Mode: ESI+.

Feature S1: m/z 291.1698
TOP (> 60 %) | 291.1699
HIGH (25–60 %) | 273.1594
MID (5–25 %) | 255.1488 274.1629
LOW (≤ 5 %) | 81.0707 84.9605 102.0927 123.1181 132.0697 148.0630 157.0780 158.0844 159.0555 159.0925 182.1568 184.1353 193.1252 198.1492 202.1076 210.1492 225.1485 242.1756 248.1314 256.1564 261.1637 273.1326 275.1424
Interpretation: C16H23N2O3+; most likely C16H22N2O3 as [M+H]+. No structure assigned. This scan alone may not settle the call. Confidence 0.84. tR 148 s.
Fragment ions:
159.0555 = C9H7N2O+ (loss of C7H16O2)
198.1492 = C11H20NO2+ (loss of C5H3NO)
210.1492 = C12H20NO2+ (loss of C4H3NO)
225.1485 = C13H21O3+ (loss of C3H2N2)
255.1488 = C16H19N2O+ (loss of 2 H2O)
273.1594 = C16H21N2O2+ (loss of H2O)
291.1699 = C16H23N2O3+ (precursor)
Candidates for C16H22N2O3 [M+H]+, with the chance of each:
CC(=O)NCCCCCNC(=O)C=Cc1ccc(O)cc1 (in silico), p=0.16
other, p=0.84

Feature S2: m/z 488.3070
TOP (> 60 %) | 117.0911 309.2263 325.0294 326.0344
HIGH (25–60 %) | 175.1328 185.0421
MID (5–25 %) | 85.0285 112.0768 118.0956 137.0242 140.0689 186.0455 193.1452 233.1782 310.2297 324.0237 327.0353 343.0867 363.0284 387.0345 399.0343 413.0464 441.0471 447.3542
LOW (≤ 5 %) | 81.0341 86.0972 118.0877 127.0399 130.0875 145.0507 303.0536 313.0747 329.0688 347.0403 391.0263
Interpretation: Composition C21H46NO11+; not identified further. This scan alone may not settle the call. tR 151 s.

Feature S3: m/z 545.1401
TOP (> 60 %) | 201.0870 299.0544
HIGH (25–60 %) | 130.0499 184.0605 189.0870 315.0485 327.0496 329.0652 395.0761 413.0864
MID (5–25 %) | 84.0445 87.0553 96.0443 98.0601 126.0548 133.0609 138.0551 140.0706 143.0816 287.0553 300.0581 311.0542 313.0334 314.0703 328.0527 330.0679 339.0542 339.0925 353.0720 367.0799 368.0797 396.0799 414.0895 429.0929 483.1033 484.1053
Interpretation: Fragments with one fitting formula: 130.0499 C5H8NO3+, 87.0553 C3H7N2O+, 84.0445 C4H6NO+. No formula scored well. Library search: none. tR 148 s.

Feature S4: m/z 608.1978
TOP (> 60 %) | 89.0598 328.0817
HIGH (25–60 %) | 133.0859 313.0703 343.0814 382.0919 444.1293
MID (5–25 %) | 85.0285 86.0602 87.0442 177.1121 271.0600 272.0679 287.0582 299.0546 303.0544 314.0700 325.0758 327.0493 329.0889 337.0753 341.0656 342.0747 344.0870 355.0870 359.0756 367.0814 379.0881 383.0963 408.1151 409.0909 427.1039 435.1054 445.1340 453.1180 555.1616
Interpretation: C28H34NO14+; most likely C28H33NO14 as [M+H]+. No structure assigned. Confidence 0.80. tR 147 s.
Fragment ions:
85.0285 = C4H5O2+
86.0602 = C4H8NO+
87.0442 = C4H7O2+
89.0598 = C4H9O2+
133.0859 = C6H13O3+
177.1121 = C8H17O4+
271.0600 = C15H11O5+
299.0546 = C16H11O6+
303.0544 = C8H15O12+
313.0703 = C17H13O6+
314.0700 = C9H16NO11+
325.0758 = C11H17O11+
327.0493 = C17H11O7+
328.0817 = C17H14NO6+
337.0753 = C12H17O11+
341.0656 = C18H13O7+
343.0814 = C18H15O7+
355.0870 = C12H19O12+
359.0756 = C18H15O8+
367.0814 = C20H15O7+
379.0881 = C14H19O12+
382.0919 = C20H16NO7+
408.1151 = C15H22NO12+
427.1039 = C22H19O9+ (loss of C6H15NO5)
444.1293 = C22H22NO9+ (loss of C6H12O5)

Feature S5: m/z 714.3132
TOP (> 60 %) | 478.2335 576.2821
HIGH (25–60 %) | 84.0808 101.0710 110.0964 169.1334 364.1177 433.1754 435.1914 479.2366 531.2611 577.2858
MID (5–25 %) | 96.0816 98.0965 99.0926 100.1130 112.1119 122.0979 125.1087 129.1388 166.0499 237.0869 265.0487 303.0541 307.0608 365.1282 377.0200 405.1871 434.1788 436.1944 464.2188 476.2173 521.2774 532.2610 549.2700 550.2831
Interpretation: Fragments with one fitting formula: 129.1388 C7H17N2+, 112.1119 C7H14N+, 110.0964 C7H12N+, 101.0710 C4H9N2O+, 100.1130 C6H14N+, 99.0926 C5H11N2+, 98.0965 C6H12N+, 96.0816 C6H10N+, 84.0808 C5H10N+. Often a marker: 84.0808 (lysine or pipecolate immonium); isomers are possible. No formula scored well. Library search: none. tR 156 s.

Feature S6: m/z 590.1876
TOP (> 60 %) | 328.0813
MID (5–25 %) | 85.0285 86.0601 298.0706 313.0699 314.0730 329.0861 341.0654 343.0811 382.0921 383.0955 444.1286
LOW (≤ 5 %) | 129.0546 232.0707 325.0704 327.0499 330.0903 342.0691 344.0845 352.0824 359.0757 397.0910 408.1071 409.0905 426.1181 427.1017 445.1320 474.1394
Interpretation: Ion formula probably C28H32NO13+. Confidence 0.59. tR 147 s.
Fragment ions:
85.0285 = C4H5O2+
86.0601 = C4H8NO+
298.0706 = C16H12NO5+
313.0699 = C17H13O6+
328.0813 = C17H14NO6+
341.0654 = C18H13O7+
343.0811 = C18H15O7+
359.0757 = C18H15O8+
382.0921 = C20H16NO7+
427.1017 = C22H19O9+ (loss of C6H13NO4)
444.1286 = C22H22NO9+ (loss of C6H10O4)

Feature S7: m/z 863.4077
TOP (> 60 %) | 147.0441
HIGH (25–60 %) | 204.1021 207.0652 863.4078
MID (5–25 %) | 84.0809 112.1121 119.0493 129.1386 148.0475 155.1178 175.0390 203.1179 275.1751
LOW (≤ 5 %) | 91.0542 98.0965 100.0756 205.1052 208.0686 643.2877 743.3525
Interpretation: Fragments with one fitting formula: 129.1386 C7H17N2+, 112.1121 C7H14N+, 84.0809 C5H10N+. No formula scored well. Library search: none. tR 151 s.

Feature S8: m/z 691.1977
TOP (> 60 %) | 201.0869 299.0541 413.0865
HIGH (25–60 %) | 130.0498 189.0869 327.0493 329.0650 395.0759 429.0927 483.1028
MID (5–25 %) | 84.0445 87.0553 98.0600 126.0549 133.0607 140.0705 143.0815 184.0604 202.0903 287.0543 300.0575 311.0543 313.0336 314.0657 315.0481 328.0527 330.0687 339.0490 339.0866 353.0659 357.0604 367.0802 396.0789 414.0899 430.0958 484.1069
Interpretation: Fragments with one fitting formula: 143.0815 C6H11N2O2+, 130.0498 C5H8NO3+, 87.0553 C3H7N2O+, 84.0445 C4H6NO+. No formula scored well. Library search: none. tR 146 s.

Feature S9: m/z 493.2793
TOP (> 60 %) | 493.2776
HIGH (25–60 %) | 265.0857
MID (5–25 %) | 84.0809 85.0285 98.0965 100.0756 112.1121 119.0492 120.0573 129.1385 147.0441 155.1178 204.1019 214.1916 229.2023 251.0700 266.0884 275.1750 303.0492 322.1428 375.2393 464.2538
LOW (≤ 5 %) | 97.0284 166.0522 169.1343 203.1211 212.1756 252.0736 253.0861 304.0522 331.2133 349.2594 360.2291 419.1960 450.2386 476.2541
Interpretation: Tentatively O=C1C2c3cc(ccc3OC2c2ccc(O)cc2)C2CC(O)=NCCCN1CCCCNCCCN2 or a related isomer (C28H36N4O4, [M+H]+). Confidence 0.51. tR 153 s.
Fragment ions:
84.0809 = C5H10N+
85.0285 = C4H5O2+
97.0284 = C5H5O2+
98.0965 = C6H12N+
100.0756 = C5H10NO+
112.1121 = C7H14N+
119.0492 = C8H7O+
120.0573 = C8H8O+•
129.1385 = C7H17N2+
147.0441 = C9H7O2+
155.1178 = C8H15N2O+
169.1343 = C9H17N2O+
204.1019 = C12H14NO2+
212.1756 = C11H22N3O+
214.1916 = C11H24N3O+
229.2023 = C11H25N4O+
251.0700 = C16H11O3+
253.0861 = C16H13O3+
265.0857 = C17H13O3+
275.1750 = C16H23N2O2+
322.1428 = C20H20NO3+ (loss of C8H17N3O)
331.2133 = C18H27N4O2+ (loss of C10H10O2)
360.2291 = C20H30N3O3+ (loss of C8H7NO)
375.2393 = C20H31N4O3+ (loss of C8H6O)
419.1960 = C25H27N2O4+ (loss of C3H10N2)
450.2386 = C26H32N3O4+ (loss of C2H5N)
464.2538 = C27H34N3O4+ (loss of CH3N)
476.2541 = C28H34N3O4+ (loss of NH3)
493.2776 = C28H37N4O4+ (precursor)
Candidates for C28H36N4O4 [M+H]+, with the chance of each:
O=C1C2c3cc(ccc3OC2c2ccc(O)cc2)C2CC(O)=NCCCN1CCCCNCCCN2, p=0.35
O=C1CC2NCCCNCCCCN(CCCN1)C(=O)C=Cc1ccc(O)c(c1)Oc1ccc2cc1, p=0.12
O=C1CC2NCCCNCCCCN(CCCN1)C(=O)C1c3c(cccc32)OC1c1ccc(O)cc1, p=0.11
O=C1CC2NCCCCNCCCN(CCCN1)C(=O)C1c3cc2ccc3OC1c1ccc(O)cc1, p=0.06
other, p=0.36

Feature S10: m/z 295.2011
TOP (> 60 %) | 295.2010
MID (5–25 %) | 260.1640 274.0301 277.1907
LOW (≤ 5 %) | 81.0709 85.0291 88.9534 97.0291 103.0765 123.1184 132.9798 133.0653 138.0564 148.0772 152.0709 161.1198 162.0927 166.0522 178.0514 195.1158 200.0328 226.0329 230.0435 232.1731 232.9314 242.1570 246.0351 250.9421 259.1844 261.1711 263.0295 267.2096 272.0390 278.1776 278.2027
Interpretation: Mass differences fit H2O to 277.1907, H2O + NH3 to 260.1640. Fragments with one fitting formula: 152.0709 C8H10NO2+, 97.0291 C5H5O2+, 81.0709 C6H9+. No formula scored well. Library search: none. tR 152 s.

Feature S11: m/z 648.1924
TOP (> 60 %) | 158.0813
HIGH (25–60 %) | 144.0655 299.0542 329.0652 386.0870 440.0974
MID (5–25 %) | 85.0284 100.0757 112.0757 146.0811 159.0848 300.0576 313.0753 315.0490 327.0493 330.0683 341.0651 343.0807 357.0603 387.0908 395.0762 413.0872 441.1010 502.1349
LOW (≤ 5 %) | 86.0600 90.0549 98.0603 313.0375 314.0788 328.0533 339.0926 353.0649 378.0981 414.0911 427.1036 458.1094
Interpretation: Ion formula probably C30H34NO15+. This scan alone may not settle the call. Confidence 0.75. tR 155 s.
Fragment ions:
85.0284 = C4H5O2+
90.0549 = C3H8NO2+
98.0603 = C5H8NO+
100.0757 = C5H10NO+
112.0757 = C6H10NO+
144.0655 = C6H10NO3+
146.0811 = C6H12NO3+
158.0813 = C7H12NO3+
299.0542 = C16H11O6+
313.0753 = C10H17O11+
315.0490 = C16H11O7+
327.0493 = C17H11O7+
329.0652 = C17H13O7+
339.0926 = C12H19O11+
341.0651 = C18H13O7+
343.0807 = C18H15O7+
353.0649 = C19H13O7+
357.0603 = C18H13O8+
378.0981 = C21H16NO6+
386.0870 = C19H16NO8+
395.0762 = C21H15O8+
413.0872 = C21H17O9+
427.1036 = C22H19O9+
440.0974 = C22H18NO9+
458.1094 = C22H20NO10+ (loss of C8H14O5)
502.1349 = C24H24NO11+ (loss of C6H10O4)

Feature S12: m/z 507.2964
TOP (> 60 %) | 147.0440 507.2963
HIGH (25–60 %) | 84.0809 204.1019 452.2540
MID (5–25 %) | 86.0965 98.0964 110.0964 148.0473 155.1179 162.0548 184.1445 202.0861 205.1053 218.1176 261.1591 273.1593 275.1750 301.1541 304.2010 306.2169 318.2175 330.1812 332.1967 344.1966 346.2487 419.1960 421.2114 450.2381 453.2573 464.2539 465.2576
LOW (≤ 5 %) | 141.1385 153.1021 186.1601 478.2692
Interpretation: C29H39N4O4+; most likely C29H38N4O4 as [M+H]+. No structure assigned. Confidence 0.88. tR 154 s.
Fragment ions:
84.0809 = C5H10N+
86.0965 = C5H12N+
98.0964 = C6H12N+
110.0964 = C7H12N+
141.1385 = C8H17N2+
147.0440 = C9H7O2+
153.1021 = C8H13N2O+
155.1179 = C8H15N2O+
162.0548 = C9H8NO2+
184.1445 = C9H18N3O+
186.1601 = C9H20N3O+
202.0861 = C12H12NO2+
204.1019 = C12H14NO2+
218.1176 = C13H16NO2+
261.1591 = C15H21N2O2+
273.1593 = C16H21N2O2+
275.1750 = C16H23N2O2+
301.1541 = C17H21N2O3+
304.2010 = C17H26N3O2+
306.2169 = C17H28N3O2+
318.2175 = C18H28N3O2+ (loss of C11H11NO2)
330.1812 = C18H24N3O3+ (loss of C11H15NO)
332.1967 = C18H26N3O3+ (loss of C11H13NO)
344.1966 = C19H26N3O3+ (loss of C10H13NO)
346.2487 = C20H32N3O2+ (loss of C9H7NO2)
419.1960 = C25H27N2O4+ (loss of C4H12N2)
421.2114 = C25H29N2O4+ (loss of C4H10N2)
450.2381 = C26H32N3O4+ (loss of C3H7N)
452.2540 = C26H34N3O4+ (loss of C3H5N)
464.2539 = C27H34N3O4+ (loss of C2H5N)
478.2692 = C28H36N3O4+ (loss of CH3N)
507.2963 = C29H39N4O4+ (precursor)

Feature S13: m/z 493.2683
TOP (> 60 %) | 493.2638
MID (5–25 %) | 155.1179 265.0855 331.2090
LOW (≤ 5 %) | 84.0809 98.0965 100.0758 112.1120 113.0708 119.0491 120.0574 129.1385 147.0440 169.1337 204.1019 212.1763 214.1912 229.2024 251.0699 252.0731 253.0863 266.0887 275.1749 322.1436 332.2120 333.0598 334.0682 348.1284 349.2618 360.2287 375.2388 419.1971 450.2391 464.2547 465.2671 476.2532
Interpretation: Fragments with one fitting formula: 129.1385 C7H17N2+, 113.0708 C5H9N2O+, 112.1120 C7H14N+, 98.0965 C6H12N+, 84.0809 C5H10N+. Often a marker: 84.0809 (lysine or pipecolate immonium); isomers are possible. No formula scored well. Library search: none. tR 149 s.

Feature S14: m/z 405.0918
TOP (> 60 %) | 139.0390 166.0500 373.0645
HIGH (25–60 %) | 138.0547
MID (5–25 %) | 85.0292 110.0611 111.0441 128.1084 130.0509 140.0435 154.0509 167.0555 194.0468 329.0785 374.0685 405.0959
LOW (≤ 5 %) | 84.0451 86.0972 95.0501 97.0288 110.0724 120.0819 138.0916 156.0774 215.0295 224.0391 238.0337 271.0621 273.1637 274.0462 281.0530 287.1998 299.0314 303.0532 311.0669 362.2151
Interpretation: Mass differences fit CH4O to 373.0645. Fragments with one fitting formula: 154.0509 C7H8NO3+, 130.0509 C5H8NO3+, 110.0611 C6H8NO+, 85.0292 C4H5O2+. Tentative formulas, best first: C18H17N2O9+ (80% of fragment height). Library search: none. tR 152 s.

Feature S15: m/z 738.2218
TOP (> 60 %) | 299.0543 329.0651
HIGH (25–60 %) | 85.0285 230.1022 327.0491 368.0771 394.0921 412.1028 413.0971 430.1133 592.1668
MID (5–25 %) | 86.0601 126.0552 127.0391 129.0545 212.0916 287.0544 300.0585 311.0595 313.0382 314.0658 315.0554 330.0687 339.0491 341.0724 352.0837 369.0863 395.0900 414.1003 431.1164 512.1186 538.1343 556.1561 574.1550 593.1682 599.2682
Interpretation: Ion formula probably C33H40NO18+. Confidence 0.56. tR 156 s.
Fragment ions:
85.0285 = C4H5O2+
86.0601 = C4H8NO+
126.0552 = C6H8NO2+
127.0391 = C6H7O3+
129.0545 = C6H9O3+
212.0916 = C10H14NO4+
230.1022 = C10H16NO5+
287.0544 = C15H11O6+
299.0543 = C16H11O6+
311.0595 = C10H15O11+
313.0382 = C9H13O12+
314.0658 = C16H12NO6+
315.0554 = C9H15O12+
327.0491 = C17H11O7+
329.0651 = C17H13O7+
339.0491 = C18H11O7+
341.0724 = C11H17O12+
352.0837 = C19H14NO6+
368.0771 = C19H14NO7+
369.0863 = C9H21O15+
394.0921 = C21H16NO7+
395.0900 = C25H15O5+
412.1028 = C21H18NO8+
413.0971 = C17H19NO11+•
430.1133 = C21H20NO9+
512.1186 = C25H22NO11+
556.1561 = C28H28O12+•
574.1550 = C27H28NO13+ (loss of C6H12O5)
592.1668 = C27H30NO14+ (loss of C6H10O4)

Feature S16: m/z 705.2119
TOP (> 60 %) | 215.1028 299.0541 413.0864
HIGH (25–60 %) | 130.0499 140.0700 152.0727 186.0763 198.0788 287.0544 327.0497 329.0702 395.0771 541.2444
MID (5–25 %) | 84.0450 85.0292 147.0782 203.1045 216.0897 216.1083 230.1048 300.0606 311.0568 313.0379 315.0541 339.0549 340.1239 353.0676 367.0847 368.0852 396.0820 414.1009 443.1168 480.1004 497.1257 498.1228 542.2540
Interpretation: Fragments with one fitting formula: 130.0499 C5H8NO3+, 85.0292 C4H5O2+, 84.0450 C4H6NO+. No formula scored well. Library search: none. tR 151 s.

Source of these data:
Organism: Zea mays
Instrument: Q-Exactive
Preparation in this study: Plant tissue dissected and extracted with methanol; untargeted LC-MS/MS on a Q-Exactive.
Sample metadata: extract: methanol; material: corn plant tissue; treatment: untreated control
Data set: Corn-Bacillus Interaction V
